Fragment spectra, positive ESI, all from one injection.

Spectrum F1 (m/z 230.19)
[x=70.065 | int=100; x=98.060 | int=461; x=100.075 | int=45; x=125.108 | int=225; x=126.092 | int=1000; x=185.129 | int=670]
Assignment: Fragments with one fitting formula: 70.065 C4H8N+. Formula: undetermined. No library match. tR 4.8 min.

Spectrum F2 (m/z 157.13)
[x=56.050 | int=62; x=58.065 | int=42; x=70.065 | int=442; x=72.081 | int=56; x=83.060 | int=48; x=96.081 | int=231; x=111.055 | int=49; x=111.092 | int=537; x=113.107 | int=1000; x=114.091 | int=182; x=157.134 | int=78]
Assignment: Fragments with one fitting formula: 113.107 C6H13N2+. Formula: undetermined. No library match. tR 4.8 min.

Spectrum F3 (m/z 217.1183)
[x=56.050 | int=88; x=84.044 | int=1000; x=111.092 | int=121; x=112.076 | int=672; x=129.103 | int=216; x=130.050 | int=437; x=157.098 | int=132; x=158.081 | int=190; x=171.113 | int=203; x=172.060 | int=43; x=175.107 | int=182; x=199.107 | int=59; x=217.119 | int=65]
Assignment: Fragments with one fitting formula: 171.113 C8H15N2O2+, 158.081 C7H12NO3+, 130.050 C5H8NO3+, 129.103 C6H13N2O+, 112.076 C6H10NO+, 111.092 C6H11N2+, 84.044 C4H6NO+, 56.050 C3H6N+. Often a marker: 84.044 (glutamate or glutamine fragment); isomers are possible. Formula: undetermined. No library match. tR 4.8 min.

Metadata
Species: Homo sapiens
Mass spectrometer: Q Exactive
Smoking: NonSmoker
Material: urine
Extract: chloroform/methanol/water (1:3:1)
Method: pHILIC, Q Exactive, positive mode MS/MS
Clinical group: resistant hypertension patients
Data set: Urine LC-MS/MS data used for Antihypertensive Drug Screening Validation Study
